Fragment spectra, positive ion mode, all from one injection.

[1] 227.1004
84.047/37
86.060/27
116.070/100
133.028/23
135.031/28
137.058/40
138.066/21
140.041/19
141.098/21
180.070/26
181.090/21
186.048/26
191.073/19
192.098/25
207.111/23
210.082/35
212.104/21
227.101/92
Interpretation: Low-mass fragments fit 116.070 C5H10NO2+, 86.060 C4H8NO+. Formula: undetermined. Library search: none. Eluted at 1.0 min.

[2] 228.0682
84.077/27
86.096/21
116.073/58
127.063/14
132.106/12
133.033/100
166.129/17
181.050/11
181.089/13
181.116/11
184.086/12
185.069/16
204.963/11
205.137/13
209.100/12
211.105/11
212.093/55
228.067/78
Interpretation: Low-mass fragments fit 86.096 C5H12N+. Commonly read as 86.096 (leucine or isoleucine immonium), though other structures fit. Formula: undetermined. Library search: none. Eluted at 1.4 min.

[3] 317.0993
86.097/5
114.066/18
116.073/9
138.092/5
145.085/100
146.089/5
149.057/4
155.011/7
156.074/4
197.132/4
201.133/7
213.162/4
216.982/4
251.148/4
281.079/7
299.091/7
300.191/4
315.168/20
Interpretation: Likely formula C10H21O9P ([M+H]+, ion C10H22O9P+). Confidence 0.75. Eluted at 1.4 min.
Ranked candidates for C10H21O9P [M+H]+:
- PG 4:0, CCCC(=O)OCC(O)COP(=O)(O)OCC(O)CO (0.41)
- CC(C)C(=O)OCC(O)COP(=O)(O)OCC(O)CO (0.10)
- CCC(=O)OCC(COP(=O)(O)OCC(O)CO)OC (0.04)
- none of these (0.45)
Peak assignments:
- 145.085: C7H13O3+
- 155.011: C3H8O5P+
- 281.079: C10H18O7P+
- 299.091: C10H20O8P+

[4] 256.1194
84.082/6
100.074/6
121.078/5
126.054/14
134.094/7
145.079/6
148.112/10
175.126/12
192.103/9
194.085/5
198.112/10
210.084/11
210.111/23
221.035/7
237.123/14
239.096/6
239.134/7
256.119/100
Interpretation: Neutral losses: CH2O2 + H2O to 192.103. Low-mass fragments fit 148.112 C10H14N+, 84.082 C5H10N+. Commonly read as 84.082 (lysine or pipecolate immonium), though other structures fit. Formula: undetermined. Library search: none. Eluted at 1.5 min.

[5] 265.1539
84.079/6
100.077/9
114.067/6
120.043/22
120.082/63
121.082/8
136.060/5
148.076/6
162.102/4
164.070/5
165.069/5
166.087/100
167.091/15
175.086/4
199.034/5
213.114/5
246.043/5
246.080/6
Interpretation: Tentatively 2-(5-aminopentanoylamino)-3-phenylpropanoic acid, NCCCCC(=O)NC(Cc1ccccc1)C(=O)O or a related isomer (C14H20N2O3, [M+H]+). Confidence 0.51. Eluted at 0.8 min.
Ranked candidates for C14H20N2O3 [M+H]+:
- 2-(5-aminopentanoylamino)-3-phenylpropanoic acid, NCCCCC(=O)NC(Cc1ccccc1)C(=O)O (0.23)
- 2-(4-aminopentanoylamino)-3-phenylpropanoic acid, CC(N)CCC(=O)NC(Cc1ccccc1)C(=O)O (0.11)
- 2-[(4-amino-2-methylbutanoyl)amino]-3-phenylpropanoic acid, CC(CCN)C(=O)NC(Cc1ccccc1)C(=O)O (0.04)
- none of these (0.62)
Peak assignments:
- 100.077: C5H10NO+
- 120.082: C8H10N+
- 148.076: C9H10NO+
- 164.070: C9H10NO2+
- 165.069: C13H9+
- 166.087: C9H12NO2+
- 175.086: C10H11N2O+

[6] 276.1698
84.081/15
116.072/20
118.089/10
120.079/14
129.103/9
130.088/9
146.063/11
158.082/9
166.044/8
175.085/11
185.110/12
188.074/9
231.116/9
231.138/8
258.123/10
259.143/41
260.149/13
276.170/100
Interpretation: Neutral losses: NH3 to 259.143. Tentative formulas, best first: C15H22N3O2+ 0.58. The first would be C15H21N3O2 as [M+H]+. Under C15H22N3O2+: peaks explained: 259.143 C15H19N2O2+, 129.103 C6H13N2O+, 116.072 C5H10NO2+, 84.081 C5H10N+. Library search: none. Eluted at 1.5 min.

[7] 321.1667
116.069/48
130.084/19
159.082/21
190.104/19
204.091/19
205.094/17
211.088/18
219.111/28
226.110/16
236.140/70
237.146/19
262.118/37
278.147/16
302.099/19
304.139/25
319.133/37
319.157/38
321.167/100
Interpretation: Neutral losses: NH3 to 304.139. Formula: undetermined. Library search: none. Eluted at 1.5 min.

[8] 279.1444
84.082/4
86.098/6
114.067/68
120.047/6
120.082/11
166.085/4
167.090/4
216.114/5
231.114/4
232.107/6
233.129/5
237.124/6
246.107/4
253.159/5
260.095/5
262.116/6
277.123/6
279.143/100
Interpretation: Tentative formulas, best first: C13H19N4O3+ 0.68. The first would be C13H18N4O3 as [M+H]+. Under C13H19N4O3+: fragments: 237.124 C12H17N2O3+, 232.107 C12H14N3O2+, 216.114 C12H14N3O+, 120.082 C8H10N+, 114.067 C4H8N3O+, 84.082 C5H10N+. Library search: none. Eluted at 1.8 min.

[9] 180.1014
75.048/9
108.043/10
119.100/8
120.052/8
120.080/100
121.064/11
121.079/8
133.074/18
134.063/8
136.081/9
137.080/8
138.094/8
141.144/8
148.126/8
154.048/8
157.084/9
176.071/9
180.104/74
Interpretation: Neutral losses: C2H4O2 to 120.080. Formula: undetermined. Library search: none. Eluted at 1.8 min.

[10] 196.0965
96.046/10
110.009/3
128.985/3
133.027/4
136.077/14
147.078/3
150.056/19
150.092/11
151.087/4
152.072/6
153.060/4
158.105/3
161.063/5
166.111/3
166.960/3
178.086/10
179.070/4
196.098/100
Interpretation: Likely formula C10H13NO3 ([M+H]+, ion C10H14NO3+). Eluted at 1.4 min.

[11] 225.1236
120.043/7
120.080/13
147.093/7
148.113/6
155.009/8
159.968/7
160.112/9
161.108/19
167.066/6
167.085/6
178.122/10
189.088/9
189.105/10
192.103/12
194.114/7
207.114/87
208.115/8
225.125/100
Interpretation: Likely formula C11H16N2O3 ([M+H]+, ion C11H17N2O3+). Confidence 0.83. Eluted at 1.5 min.
Ranked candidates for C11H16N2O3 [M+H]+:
- Nifenalol, CC(C)NCC(O)c1ccc([N+](=O)[O-])cc1 (0.10)
- none of these (0.90)
Peak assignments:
- 120.043: C7H6NO+
- 120.080: C8H10N+
- 147.093: C9H11N2+
- 148.113: C10H14N+
- 161.108: C10H13N2+
- 207.114: C11H15N2O2+
- 225.125: precursor

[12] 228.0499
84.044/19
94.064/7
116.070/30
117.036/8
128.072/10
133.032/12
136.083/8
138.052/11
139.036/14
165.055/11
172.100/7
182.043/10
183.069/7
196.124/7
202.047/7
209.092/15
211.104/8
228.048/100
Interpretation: Low-mass fragments fit 128.072 C6H10NO2+, 84.044 C4H6NO+. Commonly read as 84.044 (glutamate or glutamine fragment), though other structures fit. Formula: undetermined. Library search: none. Eluted at 1.2 min.

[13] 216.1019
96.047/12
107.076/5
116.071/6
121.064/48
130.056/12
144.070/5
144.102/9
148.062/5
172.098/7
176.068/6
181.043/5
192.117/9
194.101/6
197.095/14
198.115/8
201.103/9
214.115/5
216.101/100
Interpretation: Likely formula C13H13NO2 ([M+H]+, ion C13H14NO2+). Eluted at 1.6 min.

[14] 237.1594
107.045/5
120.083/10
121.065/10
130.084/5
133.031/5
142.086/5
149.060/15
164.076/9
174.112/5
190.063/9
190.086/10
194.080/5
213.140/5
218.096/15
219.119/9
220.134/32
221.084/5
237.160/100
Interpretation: Tentative composition C13H21N2O2+. Eluted at 1.4 min.

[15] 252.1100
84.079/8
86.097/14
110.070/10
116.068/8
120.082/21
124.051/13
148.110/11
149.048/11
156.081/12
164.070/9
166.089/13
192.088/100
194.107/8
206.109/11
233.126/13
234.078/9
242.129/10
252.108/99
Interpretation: Neutral losses: C2H4O2 to 192.088. Low-mass fragments fit 156.081 C11H10N+, 86.097 C5H12N+. Formula: undetermined. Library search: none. Eluted at 1.6 min.

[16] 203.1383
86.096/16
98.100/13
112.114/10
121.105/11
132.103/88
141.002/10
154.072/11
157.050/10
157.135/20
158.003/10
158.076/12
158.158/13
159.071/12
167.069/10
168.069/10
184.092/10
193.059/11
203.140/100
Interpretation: Likely formula C9H18N2O3 ([M+H]+, ion C9H19N2O3+). Eluted at 0.9 min.

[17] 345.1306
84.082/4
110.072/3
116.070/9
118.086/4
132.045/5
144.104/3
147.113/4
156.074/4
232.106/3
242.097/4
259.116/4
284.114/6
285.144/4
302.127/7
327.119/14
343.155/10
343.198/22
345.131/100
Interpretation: Neutral losses: H2O to 327.119. Low-mass fragments fit 147.113 C6H15N2O2+, 118.086 C5H12NO2+, 116.070 C5H10NO2+, 84.082 C5H10N+. Commonly read as 84.082 (lysine or pipecolate immonium), though other structures fit. Formula: undetermined. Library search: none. Eluted at 1.6 min.

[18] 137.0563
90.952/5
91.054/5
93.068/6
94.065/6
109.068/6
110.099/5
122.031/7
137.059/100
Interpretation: Tentative composition C6H10NaO2+. This scan alone may not settle the call. Eluted at 1.0 min.

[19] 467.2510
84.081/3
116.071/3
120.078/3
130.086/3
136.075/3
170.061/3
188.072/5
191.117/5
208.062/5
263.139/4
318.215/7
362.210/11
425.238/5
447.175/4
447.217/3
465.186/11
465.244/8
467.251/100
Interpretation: Neutral losses: C2H2O to 425.238. Low-mass fragments fit 116.071 C5H10NO2+, 84.081 C5H10N+. Commonly read as 84.081 (lysine or pipecolate immonium), though other structures fit. Formula: undetermined. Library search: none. Eluted at 1.8 min.

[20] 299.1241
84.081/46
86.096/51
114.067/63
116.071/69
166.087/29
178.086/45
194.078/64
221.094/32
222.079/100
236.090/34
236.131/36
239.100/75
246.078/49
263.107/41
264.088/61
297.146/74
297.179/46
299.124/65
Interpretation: Tentative composition C13H19N2O6+. Confidence 0.58. Eluted at 1.6 min.
Peak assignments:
- 84.081: C5H10N+
- 86.096: C5H12N+
- 116.071: C5H10NO2+
- 166.087: C9H12NO2+
- 178.086: C10H12NO2+
- 221.094: C11H13N2O3+
- 246.078: C13H12NO4+
- 264.088: C13H14NO5+
- 299.124: precursor

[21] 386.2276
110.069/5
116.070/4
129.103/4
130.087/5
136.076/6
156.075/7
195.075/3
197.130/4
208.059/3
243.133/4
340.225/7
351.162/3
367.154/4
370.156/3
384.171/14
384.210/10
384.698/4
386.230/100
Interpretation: Low-mass fragments fit 130.087 C6H12NO2+, 129.103 C6H13N2O+, 116.070 C5H10NO2+. Formula: undetermined. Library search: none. Eluted at 1.8 min.

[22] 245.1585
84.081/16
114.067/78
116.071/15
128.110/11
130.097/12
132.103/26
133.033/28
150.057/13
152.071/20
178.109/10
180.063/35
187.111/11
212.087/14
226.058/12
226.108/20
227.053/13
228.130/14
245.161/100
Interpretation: Low-mass fragments fit 132.103 C6H14NO2+, 130.097 C5H12N3O+. Formula: undetermined. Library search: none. Eluted at 1.4 min.

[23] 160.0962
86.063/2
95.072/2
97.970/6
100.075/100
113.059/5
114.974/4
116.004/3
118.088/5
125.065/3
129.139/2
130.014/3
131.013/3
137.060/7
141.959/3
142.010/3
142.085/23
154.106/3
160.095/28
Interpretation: Likely formula C7H13NO3 ([M+H]+, ion C7H14NO3+). This scan alone may not settle the call. Confidence 0.77. Eluted at 1.0 min.
Ranked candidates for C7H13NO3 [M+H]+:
- C2:0 N-Acyl 5-aminovaleric acid, CC(=O)NCCCCC(=O)O (0.20)
- none of these (0.80)
Peak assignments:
- 100.075: C5H10NO+
- 113.059: C6H9O2+
- 118.088: C5H12NO2+

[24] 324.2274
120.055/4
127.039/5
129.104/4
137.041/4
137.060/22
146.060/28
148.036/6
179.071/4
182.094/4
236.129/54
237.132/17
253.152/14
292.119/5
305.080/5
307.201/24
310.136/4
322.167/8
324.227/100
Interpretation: Neutral losses: NH3 to 307.201. Tentative formulas, best first: C17H30N3O3+ 0.74. The first would be C17H29N3O3 as [M+H]+. Under C17H30N3O3+: fragments: 307.201 C17H27N2O3+, 236.129 C13H18NO3+, 179.071 C10H11O3+, 146.060 C9H8NO+, 137.060 C8H9O2+, 127.039 C6H7O3+, 120.055 C6H6N3+. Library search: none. Eluted at 0.9 min.

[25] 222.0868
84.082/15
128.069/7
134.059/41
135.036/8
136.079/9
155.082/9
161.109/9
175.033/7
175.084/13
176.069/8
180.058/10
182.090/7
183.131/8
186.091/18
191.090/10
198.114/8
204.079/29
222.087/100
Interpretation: Tentative composition C10H12N3O3+. This scan alone may not settle the call. Eluted at 1.6 min.

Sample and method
Organism or sample type: Mus musculus
MS platform: maXis
Preparation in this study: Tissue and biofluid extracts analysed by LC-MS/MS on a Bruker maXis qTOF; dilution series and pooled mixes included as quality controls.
Material: cecum
Treatment: saline, Streptococcus
Data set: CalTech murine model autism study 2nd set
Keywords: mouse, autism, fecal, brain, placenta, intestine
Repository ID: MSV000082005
